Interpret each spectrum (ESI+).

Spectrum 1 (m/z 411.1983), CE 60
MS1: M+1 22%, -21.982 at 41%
strong (>30%): 411.1989 [C19H32NaO8+ precursor]
medium (5-30%): 131.0703 [C6H11O3+]
weak (<5%): 57.0336 [C3H5O+] 69.0335 [C4H5O+] 73.0284 [C3H5O2+] 81.0335 [C5H5O+] 85.0283 [C4H5O2+] 97.0284 [C5H5O2+] 99.0439 [C5H7O2+] 114.0913 117.0547 [C5H9O3+] 127.0391 [C6H7O3+] 133.0497 [C5H9O4+] 145.0493 [C6H9O4+] 381.1872 [C18H30NaO7+]
Assignment: Ion formula probably C19H32NaO8+. A better scan would help confirm this. Retention time: 5.2 min.
Structure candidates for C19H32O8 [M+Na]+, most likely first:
  Dihydroroseoside, CC(C=CC1(O)C(C)CC(=O)CC1(C)C)OC1OC(CO)C(O)C(O)C1O 0.08
  CC(C=CC12OC(CC1(C)C)CC2(C)O)OC1OC(CO)C(O)C(O)C1O 0.04
  5a,6a-Epoxy-7E-megastigmene-3a,9e-diol 3-glucoside, CC(O)C=CC12OC1(C)CC(OC1OC(CO)C(O)C(O)C1O)CC2(C)C 0.03
  none of these 0.85

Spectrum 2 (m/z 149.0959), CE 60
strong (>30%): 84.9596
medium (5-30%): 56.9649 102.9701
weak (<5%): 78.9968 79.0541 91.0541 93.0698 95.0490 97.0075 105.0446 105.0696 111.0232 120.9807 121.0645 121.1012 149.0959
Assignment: Ion formula probably C10H13O+. Much of the strong signal is not assigned to this ion. The spectrum may be mixed. Retention time: 5.4 min.

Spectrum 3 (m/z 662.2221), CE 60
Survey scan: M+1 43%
strong (>30%): 177.0545 [C10H9O3+]
medium (5-30%): 68.9970 [C3HO2+] 91.0541 [C7H7+] 95.0491 [C6H7O+] 103.0541 [C8H7+] 105.0446 107.0489 [C7H7O+] 119.0490 [C8H7O+] 121.0646 [C8H9O+] 123.0439 [C7H7O2+] 135.0439 [C8H7O2+] 147.0439 [C9H7O2+] 149.0596 [C9H9O2+] 165.0545 [C9H9O3+] 178.0578 329.1018 [C18H17O6+]
weak (<5%): 55.0181 65.0386 67.0542 77.0384 79.0541 [C6H7+] 81.0334 81.0698 93.0697 [C7H9+] 105.0338 115.0540 124.0473 131.0489 151.0386 159.0439 161.0595 203.0706 207.0650 330.1049 341.1026 358.1284
Assignment: Ion formula probably C35H36NO12+. Retention time: 5.4 min.

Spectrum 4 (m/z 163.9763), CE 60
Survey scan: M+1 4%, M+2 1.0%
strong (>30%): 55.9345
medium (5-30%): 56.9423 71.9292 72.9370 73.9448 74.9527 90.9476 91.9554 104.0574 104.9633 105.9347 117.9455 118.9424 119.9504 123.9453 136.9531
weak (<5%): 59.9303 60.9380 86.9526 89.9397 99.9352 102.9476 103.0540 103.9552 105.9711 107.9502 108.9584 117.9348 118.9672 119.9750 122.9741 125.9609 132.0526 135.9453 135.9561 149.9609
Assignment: Likely inorganic or metal-containing ion. Retention time: 5.4 min.

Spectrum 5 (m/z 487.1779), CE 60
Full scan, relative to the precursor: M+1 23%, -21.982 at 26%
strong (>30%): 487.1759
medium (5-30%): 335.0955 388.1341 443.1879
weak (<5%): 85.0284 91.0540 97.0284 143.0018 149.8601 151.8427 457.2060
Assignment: Losses from the precursor: CO2 to 443.1879. Tentative formulas, best first: C20H32NaO12+ 0.84. Top candidate: [M+Na]+ of C20H32O12. Under C20H32NaO12+: fragment formulas: 443.1879 C19H32NaO10+, 335.0955 C11H20NaO10+, 97.0284 C5H5O2+, 91.0540 C7H7+, 85.0284 C4H5O2+. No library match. Retention time: 5.3 min.

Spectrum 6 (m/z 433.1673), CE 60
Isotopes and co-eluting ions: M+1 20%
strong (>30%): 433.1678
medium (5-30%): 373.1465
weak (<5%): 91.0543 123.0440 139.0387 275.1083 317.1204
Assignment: Losses from the precursor: C2H4O2 to 373.1465. Low-mass fragments fit 139.0387 C7H7O3+, 123.0440 C7H7O2+, 91.0543 C7H7+. Formula: undetermined. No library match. Retention time: 5.2 min.

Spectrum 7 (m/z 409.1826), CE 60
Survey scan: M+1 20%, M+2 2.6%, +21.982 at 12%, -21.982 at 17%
strong (>30%): 409.1833 [C19H30NaO8+ precursor]
weak (<5%): 85.0283 [C4H5O2+] 91.0543 [C7H7+] 107.0860 [C8H11+] 133.1009 [C10H13+] 215.9922 229.1202 [C13H18NaO2+] 247.1309 [C13H20NaO3+] 285.0970 [C13H17O7+] 374.0913 399.8249
Assignment: Ion formula probably C19H30NaO8+. Retention time: 5.3 min.

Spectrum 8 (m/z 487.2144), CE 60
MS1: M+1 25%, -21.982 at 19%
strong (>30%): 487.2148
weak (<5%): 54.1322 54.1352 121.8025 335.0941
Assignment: The ion is C21H36NaO11+. A better scan would help confirm this. Retention time: 5.2 min.

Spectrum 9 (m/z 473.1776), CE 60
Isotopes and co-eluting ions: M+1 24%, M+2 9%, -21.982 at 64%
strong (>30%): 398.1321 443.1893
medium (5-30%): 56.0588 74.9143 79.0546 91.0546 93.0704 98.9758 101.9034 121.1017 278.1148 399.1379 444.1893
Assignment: Low-mass fragments fit 91.0546 C7H7+, 79.0546 C6H7+. Possible markers: 91.0546 (benzyl or tropylium). Formula: undetermined. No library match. Retention time: 5.4 min.

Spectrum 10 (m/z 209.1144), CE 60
strong (>30%): 55.0544 [C4H7+] 83.0490 [C5H7O+] 93.0698 [C7H9+] 95.0491 [C6H7O+] 121.1011 [C9H13+] 209.1148 [C10H18NaO3+ precursor]
medium (5-30%): 65.0385 [C5H5+] 67.0542 [C5H7+] 69.0334 [C4H5O+] 69.0697 [C5H9+] 71.0490 [C4H7O+] 79.0542 [C6H7+] 81.0699 [C6H9+] 83.0855 [C6H11+] 84.9596 91.0542 [C7H7+] 95.0853 [C7H11+] 97.0648 [C6H9O+] 99.0441 [C5H7O2+] 105.0446 105.0699 [C8H9+] 106.0414 107.0854 [C8H11+] 109.0648 [C7H9O+] 109.1012 [C8H13+] 111.0802 [C7H11O+] 121.0646 [C8H9O+] 125.0960 [C8H13O+] 133.1013 [C10H13+] 149.0596 149.0960 [C10H13O+] 151.1118 [C10H15O+] 153.0910 [C9H13O2+] 163.1481 167.1430 191.1430
Assignment: Ion C10H18NaO3+, likely [M+Na]+ of C10H18O3; structure open. The spectrum may be mixed. Retention time: 5.4 min.

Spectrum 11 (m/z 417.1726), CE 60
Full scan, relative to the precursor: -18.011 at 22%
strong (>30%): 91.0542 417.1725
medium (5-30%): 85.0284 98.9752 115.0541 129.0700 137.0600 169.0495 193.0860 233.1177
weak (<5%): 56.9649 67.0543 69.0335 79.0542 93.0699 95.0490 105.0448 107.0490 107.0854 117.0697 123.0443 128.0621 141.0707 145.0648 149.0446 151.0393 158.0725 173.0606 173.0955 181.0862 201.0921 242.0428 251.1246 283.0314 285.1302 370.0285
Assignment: Low-mass fragments fit 169.0495 C8H9O4+, 137.0600 C8H9O2+, 129.0700 C10H9+, 115.0541 C9H7+, 91.0542 C7H7+, 85.0284 C4H5O2+. Possible markers: 91.0542 (benzyl or tropylium). Tentative formulas, best first: C23H29O5S+ 0.39; C17H30NaO10+ 0.33. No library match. Retention time: 5.2 min.

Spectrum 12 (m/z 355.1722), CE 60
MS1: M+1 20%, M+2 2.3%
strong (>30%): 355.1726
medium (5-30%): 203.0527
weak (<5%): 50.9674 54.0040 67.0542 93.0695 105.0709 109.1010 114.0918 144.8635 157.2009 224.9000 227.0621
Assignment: Low-mass fragments fit 109.1010 C8H13+, 93.0695 C7H9+, 67.0542 C5H7+. Formula: undetermined. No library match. Retention time: 5.4 min.

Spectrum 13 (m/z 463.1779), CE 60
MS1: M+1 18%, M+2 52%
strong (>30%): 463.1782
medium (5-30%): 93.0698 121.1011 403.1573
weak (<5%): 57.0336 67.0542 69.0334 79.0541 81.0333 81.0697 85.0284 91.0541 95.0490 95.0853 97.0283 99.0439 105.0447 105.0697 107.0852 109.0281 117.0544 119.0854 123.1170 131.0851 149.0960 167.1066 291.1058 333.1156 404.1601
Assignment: Losses from the precursor: C2H4O2 to 403.1573. Low-mass fragments fit 167.1066 C10H15O2+, 149.0960 C10H13O+, 131.0851 C10H11+, 123.1170 C9H15+, 121.1011 C9H13+, 119.0854 C9H11+, 117.0544 C5H9O3+, 107.0852 C8H11+, 105.0697 C8H9+, 105.0447 C6H5N2+, 99.0439 C5H7O2+, 97.0283 C5H5O2+, 95.0490 C6H7O+, 93.0698 C7H9+, 91.0541 C7H7+, 85.0284 C4H5O2+, 81.0697 C6H9+, 81.0333 C5H5O+, 79.0541 C6H7+, 69.0334 C4H5O+, 67.0542 C5H7+, 57.0336 C3H5O+. Possible markers: 91.0541 (benzyl or tropylium). Tentative formulas, best first: C16H27N6O10+ 0.42; C18H32NaO12+ 0.24; C24H31O7S+ 0.24. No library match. Retention time: 5.4 min.

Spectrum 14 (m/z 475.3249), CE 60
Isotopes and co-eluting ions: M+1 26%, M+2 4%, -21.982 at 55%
strong (>30%): 475.3252 [C24H44N4NaO4+ precursor]
weak (<5%): 91.0542 [C7H7+] 93.0698 [C7H9+] 121.1010 [C9H13+] 149.0958 [C10H13O+] 457.3146 [C24H42N4NaO3+]
Assignment: [M+Na]+ of C24H44N4O4, probably O=C1CCCCCNC(=O)CCCCCNC(=O)CCCCCNC(=O)CCCCCN1. Likely class: Lactams. This ion alone may not settle the call. Retention time: 5.4 min.

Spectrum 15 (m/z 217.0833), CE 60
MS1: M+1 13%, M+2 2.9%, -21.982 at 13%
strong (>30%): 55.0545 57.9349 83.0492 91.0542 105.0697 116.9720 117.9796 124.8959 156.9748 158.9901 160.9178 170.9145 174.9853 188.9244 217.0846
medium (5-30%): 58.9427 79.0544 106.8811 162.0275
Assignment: The ion is C11H14NaO3+. This ion alone may not settle the call. Much of the strong signal is not assigned to this ion. Retention time: 5.3 min.

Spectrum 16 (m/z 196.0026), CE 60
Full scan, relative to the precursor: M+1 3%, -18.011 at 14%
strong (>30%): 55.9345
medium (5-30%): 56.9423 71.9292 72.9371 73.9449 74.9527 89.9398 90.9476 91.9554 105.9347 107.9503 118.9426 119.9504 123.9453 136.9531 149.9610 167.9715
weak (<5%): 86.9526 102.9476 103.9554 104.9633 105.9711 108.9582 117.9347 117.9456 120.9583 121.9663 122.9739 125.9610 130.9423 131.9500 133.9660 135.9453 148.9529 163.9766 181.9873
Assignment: Likely inorganic or metal-containing ion. Retention time: 5.2 min.

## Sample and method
Source: Quercus ilex
MS platform: Thermo Q Exactive Orbitrap
Run details: method: positive mode; material: leaf; time: day 12; treatment: control (watered, not inoculated); chromatography: Reversed phase; ACQUITY UPLC BEH C18 (100 x 2.1mm,1.7um)
Title: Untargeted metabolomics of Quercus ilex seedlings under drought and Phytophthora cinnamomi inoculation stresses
